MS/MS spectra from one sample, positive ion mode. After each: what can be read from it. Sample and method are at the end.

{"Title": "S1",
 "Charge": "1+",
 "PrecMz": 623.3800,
 "ms2": [[55.0551,46,"C4H7+"],[83.0862,125,"C6H11+"],[91.9253,48],[108.0809,49,"C7H10N+"],[119.0398,45],[126.0916,166,"C7H12NO+"],[166.0865,176,"C9H12NO2+"],[180.1020,162,"C10H14NO2+"],[194.1176,137,"C11H16NO2+"],[206.1197,59],[208.1328,89],[236.8507,46],[299.1389,66,"C17H19N2O3+"],[301.1569,66],[373.2126,999,"C21H29N2O4+"],[498.2965,654,"C28H40N3O5+"],[590.1797,51],[623.3804,345,"C35H51N4O6+ (precursor)"]]}
Result: Ion C35H51N4O6+, likely [M+H]+ of C35H50N4O6; structure open. Class: Tetrapyrroles and derivatives. RT = 3.8 min

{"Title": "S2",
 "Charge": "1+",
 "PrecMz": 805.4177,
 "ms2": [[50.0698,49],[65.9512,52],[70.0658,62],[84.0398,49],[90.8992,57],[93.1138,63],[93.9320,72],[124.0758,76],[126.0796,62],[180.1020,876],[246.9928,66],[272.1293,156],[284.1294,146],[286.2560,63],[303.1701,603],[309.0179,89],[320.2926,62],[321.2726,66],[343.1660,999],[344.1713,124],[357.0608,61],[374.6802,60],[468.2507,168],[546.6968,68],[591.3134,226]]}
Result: Small ions: 124.0758 C7H10NO+, 70.0658 C4H8N+. RT = 3.6 min

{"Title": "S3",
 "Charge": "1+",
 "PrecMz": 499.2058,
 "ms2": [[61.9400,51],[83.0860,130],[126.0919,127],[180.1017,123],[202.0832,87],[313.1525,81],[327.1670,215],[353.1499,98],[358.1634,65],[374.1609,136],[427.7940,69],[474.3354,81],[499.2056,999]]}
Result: Losses from the precursor: C6H10O4 to 353.1499. Small ions: 126.0919 C7H12NO+, 83.0860 C6H11+. RT = 3.6 min

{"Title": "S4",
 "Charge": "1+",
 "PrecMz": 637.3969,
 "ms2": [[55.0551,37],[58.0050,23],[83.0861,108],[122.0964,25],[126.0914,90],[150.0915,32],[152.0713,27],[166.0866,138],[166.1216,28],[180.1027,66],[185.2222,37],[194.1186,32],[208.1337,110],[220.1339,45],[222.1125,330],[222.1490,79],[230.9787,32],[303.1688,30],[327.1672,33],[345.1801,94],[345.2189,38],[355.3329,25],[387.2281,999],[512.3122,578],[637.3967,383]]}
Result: Small ions: 126.0914 C7H12NO+, 83.0861 C6H11+. RT = 4.0 min

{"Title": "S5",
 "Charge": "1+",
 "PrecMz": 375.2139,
 "ms2": [[106.0452,46],[162.8031,42],[309.0232,111],[357.2043,810,"C20H30NaO4+ (loss of H2O)"],[375.2147,999,"C20H32NaO5+ (precursor)"]]}
Result: Ion C20H32NaO5+, likely [M+Na]+ of C20H32O5; structure open. RT = 4.2 min.
Candidates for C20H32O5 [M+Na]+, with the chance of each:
- Prostaglandin E2, CCCCCC(O)C=CC1C(O)CC(=O)C1CC=CCCCC(=O)O 38%
- PGI2, CCCCCC(O)C=CC1C(O)CC2OC(=CCCCC(=O)O)CC21 22%
- PGD2 (LMFA03010004), CCCCCC(O)C=CC1C(=O)CC(O)C1CC=CCCCC(=O)O 9%
- CCCCCC1C(=O)CC(O)C1C=CC(O)CC=CCCCC(=O)O 4%
- Prostaglandin H2, CCCCCC(O)C=CC1C2CC(OO2)C1CC=CCCCC(=O)O 4%
- none of these 23%

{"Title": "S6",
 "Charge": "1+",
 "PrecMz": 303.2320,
 "ms2": [[69.0706,52,"C5H9+"],[81.0705,179,"C6H9+"],[93.0704,87,"C7H9+"],[95.0861,184,"C7H11+"],[97.1018,45,"C7H13+"],[105.0703,105,"C8H9+"],[107.0859,196,"C8H11+"],[109.1015,179,"C8H13+"],[119.0858,189,"C9H11+"],[121.1014,232,"C9H13+"],[123.1169,152,"C9H15+"],[124.0760,278],[133.1015,142,"C10H13+"],[135.1167,108,"C10H15+"],[138.0914,45],[147.1169,143,"C11H15+"],[149.1328,76,"C11H17+"],[159.1164,101,"C12H15+"],[161.1325,216,"C12H17+"],[166.0866,64],[173.1323,103,"C13H17+"],[175.1486,108,"C13H19+"],[180.1020,999],[187.1481,45,"C14H19+"],[189.1640,110,"C14H21+"],[193.1218,97,"C12H17O2+"],[211.1494,59],[227.1802,104,"C17H23+ (loss of C3H8O2)"],[229.1952,387,"C17H25+ (loss of C3H6O2)"],[243.1115,47],[243.1495,450],[247.1695,95,"C16H23O2+ (loss of C4H8)"],[257.1275,46],[267.2095,99],[285.2209,211],[303.2308,784,"C20H31O2+ (precursor)"]]}
Result: The ion is C20H31O2+. RT = 4.1 min

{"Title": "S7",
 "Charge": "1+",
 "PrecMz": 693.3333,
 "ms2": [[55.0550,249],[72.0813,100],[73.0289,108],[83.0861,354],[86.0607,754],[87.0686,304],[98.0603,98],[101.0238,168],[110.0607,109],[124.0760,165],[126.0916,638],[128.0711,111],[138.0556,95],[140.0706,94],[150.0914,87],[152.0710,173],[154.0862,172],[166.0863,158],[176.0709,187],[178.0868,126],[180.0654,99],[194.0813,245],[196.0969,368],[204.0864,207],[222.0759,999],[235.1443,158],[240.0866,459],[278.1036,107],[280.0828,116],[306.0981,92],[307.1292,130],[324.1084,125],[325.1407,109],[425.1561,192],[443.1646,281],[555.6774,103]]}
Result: Small ions: 154.0862 C8H12NO2+, 152.0710 C8H10NO2+, 150.0914 C9H12NO+, 140.0706 C7H10NO2+, 138.0556 C7H8NO2+, 128.0711 C6H10NO2+, 126.0916 C7H12NO+, 124.0760 C7H10NO+, 110.0607 C6H8NO+, 101.0238 C4H5O3+, 98.0603 C5H8NO+, 86.0607 C4H8NO+, 83.0861 C6H11+, 73.0289 C3H5O2+, 72.0813 C4H10N+. RT = 3.6 min

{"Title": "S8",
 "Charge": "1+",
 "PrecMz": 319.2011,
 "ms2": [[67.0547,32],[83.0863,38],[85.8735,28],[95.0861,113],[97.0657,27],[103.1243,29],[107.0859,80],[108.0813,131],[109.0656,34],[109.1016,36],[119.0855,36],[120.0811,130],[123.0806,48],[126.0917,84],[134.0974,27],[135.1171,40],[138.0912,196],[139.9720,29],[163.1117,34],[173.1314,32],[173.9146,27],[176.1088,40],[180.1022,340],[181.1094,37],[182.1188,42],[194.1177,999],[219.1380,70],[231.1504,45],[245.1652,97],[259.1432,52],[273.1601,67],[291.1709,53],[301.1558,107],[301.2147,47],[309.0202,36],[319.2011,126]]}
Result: Small ions: 126.0917 C7H12NO+, 120.0811 C8H10N+, 108.0813 C7H10N+, 107.0859 C8H11+, 95.0861 C7H11+. Formula candidates: C18H27N2O3+, score 0.38. RT = 3.7 min

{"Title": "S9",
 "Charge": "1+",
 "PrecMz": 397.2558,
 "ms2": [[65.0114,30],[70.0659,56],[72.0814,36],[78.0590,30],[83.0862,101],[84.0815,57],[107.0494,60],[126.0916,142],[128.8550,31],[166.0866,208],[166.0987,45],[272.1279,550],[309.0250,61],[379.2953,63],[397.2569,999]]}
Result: Small ions: 126.0916 C7H12NO+, 107.0494 C7H7O+, 84.0815 C5H10N+, 83.0862 C6H11+, 72.0814 C4H10N+. RT = 3.5 min

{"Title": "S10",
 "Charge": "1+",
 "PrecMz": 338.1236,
 "ms2": [[55.0549,93,"C4H7+"],[73.0288,27,"C3H5O2+"],[83.0863,181,"C6H11+"],[101.0237,40,"C4H5O3+"],[123.0433,23],[126.0914,237,"C7H12NO+"],[150.0906,27],[164.1078,24,"C10H14NO+"],[166.0865,37,"C9H12NO2+"],[180.1015,60,"C10H14NO2+"],[192.1023,75,"C11H14NO2+"],[194.0808,34,"C10H12NO3+"],[204.1011,28],[209.1049,94,"C11H15NO3+•"],[210.1122,68,"C11H16NO3+"],[218.1172,34,"C13H16NO2+"],[236.0934,37],[246.1130,250,"C14H16NO3+ (loss of C2H4O4)"],[274.1076,151,"C15H16NO4+ (loss of CH2O2 + H2O)"],[292.1180,387,"C15H18NO5+ (loss of CH2O2)"],[302.1040,31,"C16H16NO5+ (loss of 2 H2O)"],[317.1523,51],[320.1118,165],[326.1559,60],[326.6565,35],[338.1230,999,"C16H20NO7+ (precursor)"]]}
Result: Ion C16H20NO7+, likely [M+H]+ of C16H19NO7; structure open. RT = 3.5 min

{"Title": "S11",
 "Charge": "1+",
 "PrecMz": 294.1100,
 "ms2": [[58.0690,17],[83.0860,44,"C6H11+"],[84.0894,17],[108.0812,319,"C7H10N+"],[109.0779,23],[109.0845,120],[126.0915,63,"C7H12NO+"],[150.0914,111,"C9H12NO+"],[151.0948,64],[168.1020,865,"C9H14NO2+"],[169.1055,518],[234.1673,27],[275.1760,28],[276.1781,50],[294.1099,999,"C16H17NNaO3+ (precursor)"]]}
Result: [M+Na]+ of C16H17NO3, probably Piperyline, O=C(C=CC=Cc1ccc2c(c1)OCO2)N1CCCC1. Class: Benzodioxoles. This ion alone may not settle the call. RT = 4.2 min

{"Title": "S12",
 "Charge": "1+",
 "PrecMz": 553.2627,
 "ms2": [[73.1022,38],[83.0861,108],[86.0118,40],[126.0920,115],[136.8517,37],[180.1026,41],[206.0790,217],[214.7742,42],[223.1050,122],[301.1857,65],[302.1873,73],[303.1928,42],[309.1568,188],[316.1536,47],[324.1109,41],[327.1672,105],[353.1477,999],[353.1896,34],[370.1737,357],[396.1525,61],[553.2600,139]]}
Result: Small ions: 126.0920 C7H12NO+, 83.0861 C6H11+. RT = 3.7 min

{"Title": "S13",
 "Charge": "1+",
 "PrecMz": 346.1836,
 "ms2": [[55.0550,100,"C4H7+"],[67.0553,68,"C5H7+"],[80.0681,43],[81.0707,42,"C6H9+"],[82.0137,42],[83.0863,122,"C6H11+"],[86.0059,53,"C3H4NS+"],[86.0971,71,"C5H12N+"],[93.0706,57,"C7H9+"],[109.1019,55,"C8H13+"],[123.0259,49,"C7H7S+"],[126.0916,181,"C7H12NO+"],[126.1650,42],[129.0705,45,"C10H9+"],[141.0706,50,"C11H9+"],[176.0533,49,"C10H10NS+"],[180.1020,83,"C10H14NO2+"],[185.8820,46],[196.1348,52],[242.1909,52,"C17H24N+"],[257.1364,55,"C17H21S+ (loss of C3H7NO2)"],[274.1617,61],[300.1775,125],[346.1841,999,"C20H28NO2S+ (precursor)"]]}
Result: Best ion formula, uncertain: C20H28NO2S+. RT = 3.5 min

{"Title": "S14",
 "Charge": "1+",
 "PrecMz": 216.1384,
 "ms2": [[86.0971,131,"C5H12N+"],[93.0843,23],[103.0548,35,"C8H7+"],[112.0759,40,"C6H10NO+"],[131.0494,596,"C9H7O+ (loss of C5H11N)"],[134.8751,21],[216.1384,999,"C14H18NO+ (precursor)"]]}
Result: [M+H]+ of C14H17NO; best candidate, uncertain: N-Cinnamoylpiperidine, O=C(C=Cc1ccccc1)N1CCCCC1. Class: Cinnamic acids and derivatives. RT = 4.2 min.
Candidates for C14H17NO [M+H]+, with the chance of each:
- N-Cinnamoylpiperidine, O=C(C=Cc1ccccc1)N1CCCCC1 53%
- none of these 47%

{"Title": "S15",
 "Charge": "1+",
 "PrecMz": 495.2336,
 "ms2": [[83.0861,54,"C6H11+"],[84.0816,49,"C5H10N+"],[95.0861,40],[101.0236,60,"C4H5O3+"],[126.0917,117,"C7H12NO+"],[138.0915,182,"C8H12NO+"],[140.1071,76,"C8H14NO+"],[162.0914,86,"C10H12NO+"],[166.0866,95,"C9H12NO2+"],[170.1175,310,"C9H16NO2+"],[180.1022,96,"C10H14NO2+"],[194.0825,47,"C10H12NO3+"],[196.0966,48,"C10H14NO3+"],[206.0812,140,"C11H12NO3+"],[224.0922,78,"C11H14NO4+"],[238.1076,309,"C12H16NO4+"],[246.1131,62,"C14H16NO3+"],[248.0922,52,"C13H14NO4+"],[266.1033,58,"C13H16NO5+"],[276.0867,65,"C14H14NO5+"],[285.9397,42],[286.1444,61,"C17H20NO3+"],[287.1750,46,"C17H23N2O2+"],[292.1181,180,"C15H18NO5+"],[303.1706,101,"C17H23N2O3+"],[308.1129,84,"C15H18NO6+"],[318.1701,57,"C18H24NO4+"],[319.6848,42],[320.1128,122,"C16H18NO6+"],[326.1235,319,"C15H20NO7+"],[331.1661,267,"C18H23N2O4+"],[338.1234,999,"C16H20NO7+"],[363.1906,136],[431.1811,139,"C22H27N2O7+ (loss of C2H8O2)"],[495.2312,62,"C24H35N2O9+ (precursor)"]]}
Result: Best ion formula, uncertain: C24H35N2O9+. RT = 3.6 min

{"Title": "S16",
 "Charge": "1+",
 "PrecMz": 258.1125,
 "ms2": [[72.9607,31],[88.0400,61,"C3H6NO2+"],[162.0552,129,"C9H8NO2+ (loss of C6H8O)"],[202.1227,99,"C13H16NO+ (loss of C2O2)"],[230.1172,195,"C14H16NO2+ (loss of CO)"],[236.1230,36],[255.0417,38],[258.1117,999,"C15H16NO3+ (precursor)"]]}
Result: Best ion formula, uncertain: C15H16NO3+. RT = 3.8 min.
Candidates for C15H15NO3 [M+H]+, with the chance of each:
- 3-(4-acetylphenyl)-3-azabicyclo[3.2.1]octane-2,4-dione, CC(=O)c1ccc(N2C(=O)C3CCC(C3)C2=O)cc1 16%
- 3-(3-formyl-2,5-dimethylpyrrol-1-yl)-4-methylbenzoic acid, Cc1ccc(C(=O)O)cc1-n1c(C)cc(C=O)c1C 9%
- none of these 75%

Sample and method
Sample origin: Homo sapiens
MS platform: Q Exactive
Method: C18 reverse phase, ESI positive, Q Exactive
Treatment: anti-inflammatory diet
Time: visit T2
Extract: methanol-water (1:1)
Clinical group: rheumatoid arthritis
Material: feces
Data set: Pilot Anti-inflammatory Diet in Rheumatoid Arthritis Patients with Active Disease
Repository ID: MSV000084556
